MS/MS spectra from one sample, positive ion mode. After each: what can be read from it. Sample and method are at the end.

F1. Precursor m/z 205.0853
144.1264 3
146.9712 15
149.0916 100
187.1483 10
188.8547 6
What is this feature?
Tentative composition C12H13O3+. Much of the strong signal is not assigned to this ion. tR 25.3 min.

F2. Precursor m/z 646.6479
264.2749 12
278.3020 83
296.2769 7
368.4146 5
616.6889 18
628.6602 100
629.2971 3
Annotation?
Ion formula C43H84NO2+; adduct and structure open. A better scan would help confirm this. Much of the strong signal is not assigned to this ion. tR 25.4 min.

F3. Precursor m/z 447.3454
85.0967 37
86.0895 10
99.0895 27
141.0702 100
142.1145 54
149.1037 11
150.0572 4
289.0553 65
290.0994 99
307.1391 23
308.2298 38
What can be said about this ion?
Tentative composition C28H47O4+. Much of the strong signal is not assigned to this ion. tR 25.5 min.

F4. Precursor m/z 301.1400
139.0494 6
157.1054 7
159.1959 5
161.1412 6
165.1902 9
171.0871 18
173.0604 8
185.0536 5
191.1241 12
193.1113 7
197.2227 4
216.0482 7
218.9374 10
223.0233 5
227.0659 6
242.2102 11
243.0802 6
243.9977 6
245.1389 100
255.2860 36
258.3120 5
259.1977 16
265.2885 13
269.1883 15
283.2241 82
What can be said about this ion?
Tentative composition C16H22NaO4+. A better scan would help confirm this. tR 25.5 min.

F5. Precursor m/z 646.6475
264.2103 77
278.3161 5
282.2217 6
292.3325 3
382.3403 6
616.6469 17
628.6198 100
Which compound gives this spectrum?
Ion formula C43H84NO2+; adduct and structure open. A better scan would help confirm this. tR 25.6 min.

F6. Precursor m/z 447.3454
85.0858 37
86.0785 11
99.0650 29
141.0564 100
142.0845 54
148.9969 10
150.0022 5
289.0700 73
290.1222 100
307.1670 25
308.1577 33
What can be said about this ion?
Tentative composition C28H47O4+. A better scan would help confirm this. Much of the strong signal is not assigned to this ion. tR 25.6 min.

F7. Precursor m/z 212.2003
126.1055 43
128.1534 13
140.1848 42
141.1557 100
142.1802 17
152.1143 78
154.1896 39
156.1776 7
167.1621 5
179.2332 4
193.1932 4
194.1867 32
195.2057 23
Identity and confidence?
Tentative composition C13H26NO+. Much of the strong signal is not assigned to this ion. tR 25.7 min.

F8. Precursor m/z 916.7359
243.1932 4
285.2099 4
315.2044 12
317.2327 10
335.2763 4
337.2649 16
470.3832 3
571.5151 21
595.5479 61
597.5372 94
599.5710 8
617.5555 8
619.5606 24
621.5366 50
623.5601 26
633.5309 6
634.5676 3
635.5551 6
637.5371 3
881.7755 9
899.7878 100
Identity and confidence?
Tentative composition C59H98NO6+. Confidence 0.80. tR 25.8 min.
Assigned peaks: 317.2327 = C17H33O5+; 597.5372 = C44H69+; 621.5366 = C46H69+; 623.5601 = C39H75O5+; 635.5551 = C47H71+

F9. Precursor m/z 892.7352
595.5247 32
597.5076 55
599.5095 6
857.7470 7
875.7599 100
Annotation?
Tentative composition C57H98NO6+. A better scan would help confirm this. Much of the strong signal is not assigned to this ion. tR 25.8 min.

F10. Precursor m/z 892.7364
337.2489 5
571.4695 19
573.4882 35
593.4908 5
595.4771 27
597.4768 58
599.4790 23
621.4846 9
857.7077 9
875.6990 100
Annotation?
Ion formula C57H98NO6+; adduct and structure open. tR 26.0 min.

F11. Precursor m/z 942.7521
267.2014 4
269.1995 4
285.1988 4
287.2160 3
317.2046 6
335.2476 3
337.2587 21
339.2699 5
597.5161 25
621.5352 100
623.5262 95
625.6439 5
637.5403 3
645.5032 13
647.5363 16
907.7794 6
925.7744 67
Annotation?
Ion formula C61H100NO6+; adduct and structure open. Class: Glycerolipids. A better scan would help confirm this. Confidence 0.92. tR 26.0 min.
Assigned peaks: 337.2587 = C17H37O6+; 621.5352 = C38H71NO5+•; 623.5262 = C38H71O6+

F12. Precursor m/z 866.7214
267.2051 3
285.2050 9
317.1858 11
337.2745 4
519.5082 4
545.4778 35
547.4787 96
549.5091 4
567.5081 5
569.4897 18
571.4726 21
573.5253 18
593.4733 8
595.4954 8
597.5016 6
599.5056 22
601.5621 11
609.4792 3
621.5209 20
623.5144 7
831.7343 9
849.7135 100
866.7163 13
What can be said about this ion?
Ion formula C55H96NO6+; adduct and structure open. Class: Glycerolipids. Confidence 0.92. tR 26.0 min.
Assigned peaks: 285.2050 = C16H29O4+; 337.2745 = C21H37O3+; 545.4778 = C32H65O6+; 571.4726 = C37H63O4+; 573.5253 = C38H69O3+; 599.5056 = C39H67O4+; 866.7163 = C55H96NO6+ precursor

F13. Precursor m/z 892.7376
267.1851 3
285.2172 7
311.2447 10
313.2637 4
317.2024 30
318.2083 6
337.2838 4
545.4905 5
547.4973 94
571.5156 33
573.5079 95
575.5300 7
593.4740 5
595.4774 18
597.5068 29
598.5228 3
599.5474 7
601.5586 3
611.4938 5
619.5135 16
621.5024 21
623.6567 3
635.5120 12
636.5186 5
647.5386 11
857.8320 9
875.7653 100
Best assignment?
Tentative composition C57H98NO6+. Class: Glycerolipids. Confidence 0.76. tR 26.2 min.
Assigned peaks: 545.4905 = C36H65O3+; 547.4973 = C35H65NO3+•; 573.5079 = C34H69O6+; 597.5068 = C36H69O6+; 635.5120 = C38H69NO6+•; 636.5186 = C38H70NO6+; 647.5386 = C44H71O3+

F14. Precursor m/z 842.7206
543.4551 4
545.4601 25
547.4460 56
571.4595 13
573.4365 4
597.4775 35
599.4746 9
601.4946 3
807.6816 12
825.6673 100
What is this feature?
Ion formula C53H96NO6+; adduct and structure open. Much of the strong signal is not assigned to this ion. tR 26.2 min.

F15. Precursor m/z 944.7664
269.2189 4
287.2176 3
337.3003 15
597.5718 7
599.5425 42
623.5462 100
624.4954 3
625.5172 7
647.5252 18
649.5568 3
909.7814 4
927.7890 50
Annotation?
Ion formula C61H102NO6+; adduct and structure open. Class: Glycerolipids. A better scan would help confirm this. Confidence 0.90. tR 26.3 min.
Assigned peaks: 599.5425 = C43H69N+•; 625.5172 = C41H69O4+; 647.5252 = C40H71O6+

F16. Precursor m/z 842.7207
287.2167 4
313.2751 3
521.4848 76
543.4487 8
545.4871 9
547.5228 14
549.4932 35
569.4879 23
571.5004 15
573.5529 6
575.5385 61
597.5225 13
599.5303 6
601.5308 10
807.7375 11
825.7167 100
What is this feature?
Ion formula C53H96NO6+; adduct and structure open. Class: Glycerolipids. A better scan would help confirm this. Confidence 0.98. tR 26.4 min.
Assigned peaks: 547.5228 = C40H67+; 575.5385 = C38H71O3+; 597.5225 = C40H69O3+; 825.7167 = C53H95NO5+•

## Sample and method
Organism: Homo sapiens
Acquired on: LTQ Velos ETD
Study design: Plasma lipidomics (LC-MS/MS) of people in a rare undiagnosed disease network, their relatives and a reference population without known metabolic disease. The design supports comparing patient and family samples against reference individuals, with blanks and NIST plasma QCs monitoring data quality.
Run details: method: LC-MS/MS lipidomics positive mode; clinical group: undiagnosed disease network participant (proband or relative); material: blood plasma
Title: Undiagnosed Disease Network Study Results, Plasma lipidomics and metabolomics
